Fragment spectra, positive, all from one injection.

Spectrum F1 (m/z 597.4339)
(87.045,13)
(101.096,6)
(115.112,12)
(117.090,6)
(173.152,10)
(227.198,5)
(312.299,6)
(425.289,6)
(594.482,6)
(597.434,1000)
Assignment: Best ion formula, uncertain: C32H62NaO8+. Another ion of the same compound would help confirm this. (p = 0.76). Elutes at 8.7 min.
Peak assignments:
- 87.045 C4H7O2+
- 101.096 C6H13O+
- 115.112 C7H15O+
- 117.090 C6H13O2+
- 173.152 C10H21O2+
- 597.434 C32H62NaO8+ precursor

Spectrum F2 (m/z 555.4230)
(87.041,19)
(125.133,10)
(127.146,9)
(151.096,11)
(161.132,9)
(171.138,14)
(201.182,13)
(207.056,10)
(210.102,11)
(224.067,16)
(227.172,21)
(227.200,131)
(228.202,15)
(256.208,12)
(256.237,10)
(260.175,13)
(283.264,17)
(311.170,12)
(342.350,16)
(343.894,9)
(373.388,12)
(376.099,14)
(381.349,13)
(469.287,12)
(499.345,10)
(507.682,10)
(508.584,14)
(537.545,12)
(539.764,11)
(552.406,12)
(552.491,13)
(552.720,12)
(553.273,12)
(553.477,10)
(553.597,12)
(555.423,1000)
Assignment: [M+Na]+ of C30H60O7; a weak lead is CCCCCCCCCCCC(=O)OCCOCCOCCOCCOCCOCCCCCCCC or something close to it. This scan alone may not settle the call. (p = 0.63). Elutes at 8.7 min.
Chance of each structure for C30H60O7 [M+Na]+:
- CCCCCCCCCCCC(=O)OCCOCCOCCOCCOCCOCCCCCCCC 63%
- not listed 37%
Peak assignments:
- 125.133 C9H17+
- 151.096 C6H15O4+
- 161.132 C12H17+
- 171.138 C10H19O2+
- 227.200 C14H27O2+
- 283.264 C18H35O2+
- 381.349 C28H45+
- 555.423 C30H60NaO7+ precursor

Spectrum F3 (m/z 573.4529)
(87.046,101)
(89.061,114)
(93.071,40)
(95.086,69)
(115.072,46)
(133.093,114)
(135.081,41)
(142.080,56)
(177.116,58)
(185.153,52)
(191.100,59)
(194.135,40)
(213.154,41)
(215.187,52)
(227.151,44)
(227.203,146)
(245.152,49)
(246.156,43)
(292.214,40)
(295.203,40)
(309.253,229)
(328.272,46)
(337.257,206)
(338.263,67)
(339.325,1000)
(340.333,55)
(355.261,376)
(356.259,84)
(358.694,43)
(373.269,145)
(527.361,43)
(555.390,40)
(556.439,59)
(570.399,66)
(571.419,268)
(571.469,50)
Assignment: Composition C36H61O5+; not identified further. This scan alone may not settle the call. (p = 0.94). Elutes at 8.6 min.
Peak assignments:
- 95.086 C7H11+
- 135.081 C9H11O+
- 185.153 C11H21O2+
- 245.152 C16H21O2+
- 339.325 C22H43O2+
- 355.261 C24H35O2+

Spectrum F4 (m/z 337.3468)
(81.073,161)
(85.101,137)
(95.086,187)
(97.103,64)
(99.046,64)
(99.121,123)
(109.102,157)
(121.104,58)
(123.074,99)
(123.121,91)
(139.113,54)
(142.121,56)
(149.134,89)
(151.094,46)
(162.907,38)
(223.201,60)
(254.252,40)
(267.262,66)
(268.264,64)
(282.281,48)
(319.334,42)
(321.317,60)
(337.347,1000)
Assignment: Best ion formula, uncertain: C23H45O+. Elutes at 8.6 min.

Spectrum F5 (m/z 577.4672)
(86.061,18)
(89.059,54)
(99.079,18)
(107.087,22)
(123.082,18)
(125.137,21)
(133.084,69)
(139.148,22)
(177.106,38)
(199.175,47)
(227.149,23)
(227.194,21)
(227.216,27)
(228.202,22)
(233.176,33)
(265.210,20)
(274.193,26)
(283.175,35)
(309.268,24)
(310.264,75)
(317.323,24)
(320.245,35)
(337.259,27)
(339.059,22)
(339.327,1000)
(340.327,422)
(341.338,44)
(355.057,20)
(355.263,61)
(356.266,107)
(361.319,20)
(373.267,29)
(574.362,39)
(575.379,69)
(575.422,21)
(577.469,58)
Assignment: Best ion formula, uncertain: C32H65O8+. This scan alone may not settle the call. (p = 0.79). Elutes at 8.6 min.
Chance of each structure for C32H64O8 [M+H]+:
- CCCCCCCCCCCCCCCCCC(=O)OCCCCOCCOCCOCCOCCOCCO 15%
- not listed 85%
Peak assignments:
- 339.327 C22H43O2+
- 577.469 C32H65O8+ precursor

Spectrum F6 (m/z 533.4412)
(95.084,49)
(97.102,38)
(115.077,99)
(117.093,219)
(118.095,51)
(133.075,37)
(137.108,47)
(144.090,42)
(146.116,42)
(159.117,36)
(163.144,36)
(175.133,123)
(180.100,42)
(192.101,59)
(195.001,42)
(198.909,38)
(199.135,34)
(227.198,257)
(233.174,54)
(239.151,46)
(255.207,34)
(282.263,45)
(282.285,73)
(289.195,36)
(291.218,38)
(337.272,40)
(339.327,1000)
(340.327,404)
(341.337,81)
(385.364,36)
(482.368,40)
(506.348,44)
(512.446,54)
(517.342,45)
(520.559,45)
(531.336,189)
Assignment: Ion C30H61O7+, likely [M+H]+ of C30H60O7; structure open. This scan alone may not settle the call. (p = 0.76). Elutes at 8.7 min.
Chance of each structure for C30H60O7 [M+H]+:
- CCCCCCCCCCCCCCCCCCCC(=O)OCCOCCOCCOCCOCCO (in silico) 16%
- not listed 84%
Peak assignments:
- 175.133 C9H19O3+
- 233.174 C12H25O4+
- 339.327 C22H43O2+

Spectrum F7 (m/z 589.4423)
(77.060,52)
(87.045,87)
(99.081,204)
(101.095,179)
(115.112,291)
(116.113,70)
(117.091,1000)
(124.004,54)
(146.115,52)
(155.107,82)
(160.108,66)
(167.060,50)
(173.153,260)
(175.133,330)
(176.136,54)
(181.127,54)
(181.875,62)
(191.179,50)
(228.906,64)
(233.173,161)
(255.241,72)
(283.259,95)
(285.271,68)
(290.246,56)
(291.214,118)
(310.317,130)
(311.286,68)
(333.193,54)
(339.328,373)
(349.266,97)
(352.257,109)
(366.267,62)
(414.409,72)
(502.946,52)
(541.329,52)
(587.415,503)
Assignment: Best ion formula, uncertain: C36H61O6+. This scan alone may not settle the call. (p = 0.53). Elutes at 8.6 min.
Peak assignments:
- 77.060 C3H9O2+
- 99.081 C6H11O+
- 101.095 C6H13O+
- 115.112 C7H15O+
- 117.091 C6H13O2+
- 155.107 C9H15O2+
- 173.153 C10H21O2+
- 175.133 C9H19O3+
- 191.179 C14H23+
- 233.173 C12H25O4+

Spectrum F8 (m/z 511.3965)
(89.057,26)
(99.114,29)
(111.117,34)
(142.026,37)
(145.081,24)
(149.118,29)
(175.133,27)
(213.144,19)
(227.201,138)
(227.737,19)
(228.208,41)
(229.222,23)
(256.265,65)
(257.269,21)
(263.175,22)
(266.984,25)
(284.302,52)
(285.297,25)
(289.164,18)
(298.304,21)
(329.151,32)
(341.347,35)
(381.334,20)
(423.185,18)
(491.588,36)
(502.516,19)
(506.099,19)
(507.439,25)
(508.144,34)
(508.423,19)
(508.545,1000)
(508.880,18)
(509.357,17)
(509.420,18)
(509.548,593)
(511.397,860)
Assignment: Best ion formula, uncertain: C28H56NaO6+. This scan alone may not settle the call. Some main peaks are unassigned, so the spectrum may be mixed. Elutes at 8.7 min.

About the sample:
Sample origin: Homo sapiens
MS platform: maXis
Preparation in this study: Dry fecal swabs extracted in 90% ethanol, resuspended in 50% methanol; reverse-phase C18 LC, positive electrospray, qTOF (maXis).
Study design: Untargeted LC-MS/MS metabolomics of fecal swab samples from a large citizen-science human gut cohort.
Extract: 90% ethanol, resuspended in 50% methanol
Material: feces
Clinical group: healthy
Data set: AmericanGut3K dataset
